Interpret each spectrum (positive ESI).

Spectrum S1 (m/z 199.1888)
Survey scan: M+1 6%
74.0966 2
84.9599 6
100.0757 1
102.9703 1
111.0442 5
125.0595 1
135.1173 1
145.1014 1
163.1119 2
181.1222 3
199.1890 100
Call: Ion formula C12H24NO+; adduct and structure open. The selected precursor is its M+1 isotope peak. Observed at 0.6 min. CE 30.

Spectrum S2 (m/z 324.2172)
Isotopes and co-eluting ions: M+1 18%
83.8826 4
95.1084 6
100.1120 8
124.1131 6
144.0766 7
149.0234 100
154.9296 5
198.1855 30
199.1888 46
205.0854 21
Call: Ion formula probably C18H30NO4+. Class: Benzene and substituted derivatives. Confidence 0.87. Observed at 0.7 min. CE 30.
Fragment ions: 198.1855: C12H24NO+; 149.0234: C8H5O3+

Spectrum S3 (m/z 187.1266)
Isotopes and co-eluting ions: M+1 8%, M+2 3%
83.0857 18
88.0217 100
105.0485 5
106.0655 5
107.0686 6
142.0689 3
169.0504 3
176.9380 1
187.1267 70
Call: [M+H]+ of C9H18N2S, probably 3-cyclohexyl-1,1-dimethylthiourea, CN(C)C(=S)NC1CCCCC1. Confidence 0.75. Observed at 0.6 min. CE 30.
Structure candidates for C9H18N2S [M+H]+, most likely first: 3-cyclohexyl-1,1-dimethylthiourea, CN(C)C(=S)NC1CCCCC1 75%; not listed 25%
Fragment ions: 187.1267: precursor; 105.0485: C3H9N2S+ loss of C6H10; 88.0217: C3H6NS+ loss of C6H13N; 83.0857: C6H11+ (*C1CCCCC1)

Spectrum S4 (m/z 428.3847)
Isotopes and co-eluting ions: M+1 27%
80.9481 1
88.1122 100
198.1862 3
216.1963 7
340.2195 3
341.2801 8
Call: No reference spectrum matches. Formula candidates: C24H50N3O3+ (77% of fragment height). Top candidate: [M+H]+ of C24H49N3O3. Assuming C24H50N3O3+: fragments: 341.2801 C19H37N2O3+, 216.1963 C12H26NO2+, 88.1122 C5H14N+. Observed at 0.7 min. CE 30.

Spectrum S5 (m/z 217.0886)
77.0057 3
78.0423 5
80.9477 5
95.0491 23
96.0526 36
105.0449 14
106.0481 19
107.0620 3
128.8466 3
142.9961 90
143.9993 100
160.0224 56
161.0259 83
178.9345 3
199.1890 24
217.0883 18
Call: Probably not a sample metabolite as such: magnesium adduct ion, MgC4H16N3O4Na+. Confidence 0.55. Observed at 0.7 min. CE 30.

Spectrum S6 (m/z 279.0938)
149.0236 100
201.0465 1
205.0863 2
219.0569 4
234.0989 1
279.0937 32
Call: Ion formula C18H16OP+; adduct and structure open. Some main peaks are unassigned, so the spectrum may be mixed. The spectrum may be mixed. Observed at 0.6 min. CE 30.

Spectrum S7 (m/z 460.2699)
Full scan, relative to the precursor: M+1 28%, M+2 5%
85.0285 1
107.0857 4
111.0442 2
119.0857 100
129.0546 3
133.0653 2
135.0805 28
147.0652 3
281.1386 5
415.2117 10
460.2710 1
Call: Ion formula probably C26H38NO6+. This scan alone may not settle the call. Confidence 0.80. Observed at 0.7 min. CE 30.
Fragment ions: 460.2710: precursor; 415.2117: C24H31O6+ loss of C2H7N; 281.1386: C15H21O5+; 135.0805: C9H11O+; 119.0857: C9H11+

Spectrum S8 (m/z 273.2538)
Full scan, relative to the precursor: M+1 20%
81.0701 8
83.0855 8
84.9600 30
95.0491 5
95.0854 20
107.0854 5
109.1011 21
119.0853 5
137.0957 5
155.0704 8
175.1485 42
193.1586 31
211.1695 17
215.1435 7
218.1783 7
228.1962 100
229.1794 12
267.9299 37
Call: Ion formula probably C15H33N2O2+. Another ion of the same compound would help confirm this. Observed at 0.6 min. CE 30.

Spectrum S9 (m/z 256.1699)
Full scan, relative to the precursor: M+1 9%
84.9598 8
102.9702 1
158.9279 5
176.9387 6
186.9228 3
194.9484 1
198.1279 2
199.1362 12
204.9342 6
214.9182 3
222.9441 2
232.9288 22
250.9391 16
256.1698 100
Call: Ion formula C17H22NO+; adduct and structure open. This scan alone may not settle the call. Observed at 0.6 min. CE 30.

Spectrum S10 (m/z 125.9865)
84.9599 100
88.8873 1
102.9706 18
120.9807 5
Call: Probably not a sample metabolite as such: calcium adduct ion, CaC3H4NO2+. Confidence 0.65. Observed at 0.6 min. CE 30.

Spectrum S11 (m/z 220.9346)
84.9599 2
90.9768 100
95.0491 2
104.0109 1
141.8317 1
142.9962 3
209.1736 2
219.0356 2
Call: Likely inorganic or metal-containing ion. Confidence 0.65. Observed at 0.8 min. CE 30.

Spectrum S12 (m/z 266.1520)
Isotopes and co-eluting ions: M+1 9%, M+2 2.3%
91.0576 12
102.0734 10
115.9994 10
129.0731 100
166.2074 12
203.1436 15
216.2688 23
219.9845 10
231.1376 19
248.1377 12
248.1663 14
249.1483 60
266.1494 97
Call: Likely siloxane background ion. This scan alone may not settle the call. Confidence 0.93. Observed at 0.5 min. CE 30.

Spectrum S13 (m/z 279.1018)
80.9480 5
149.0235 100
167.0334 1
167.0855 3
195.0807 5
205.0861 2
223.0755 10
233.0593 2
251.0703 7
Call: Ion formula probably C18H15O3+. Confidence 0.79. The spectrum may be mixed. Observed at 0.9 min. CE 30.
Fragment ions: 251.0703: C16H11O3+ loss of C2H4; 223.0755: C15H11O2+ loss of C3H4O; 195.0807: C14H11O+ loss of C4H4O2; 149.0235: C8H5O3+

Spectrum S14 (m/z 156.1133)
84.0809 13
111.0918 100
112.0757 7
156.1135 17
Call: C7H14N3O+; most likely C7H13N3O as [M+H]+. No structure assigned. Class: Carboxylic acids and derivatives. Confidence 0.71. Observed at 0.9 min. CE 30.
Fragment ions: 156.1135: precursor; 112.0757: C6H10NO+ loss of CH4N2; 111.0918: C6H11N2+ loss of CH3NO; 84.0809: C5H10N+ loss of C2H4N2O

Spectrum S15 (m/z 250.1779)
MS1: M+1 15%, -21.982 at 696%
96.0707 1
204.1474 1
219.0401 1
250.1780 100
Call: Ion formula C13H25NNaO2+; adduct and structure open. Another ion of the same compound would help confirm this. Observed at 0.5 min. CE 30.

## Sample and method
Source: Arabidopsis thaliana
Instrument: Thermo Q Exactive HF hybrid Orbitrap
Sample: method: lipidomics, CSH C18, positive mode; material: plant tissue
Study: Arabidopsis Nit1 knockout metabolomics
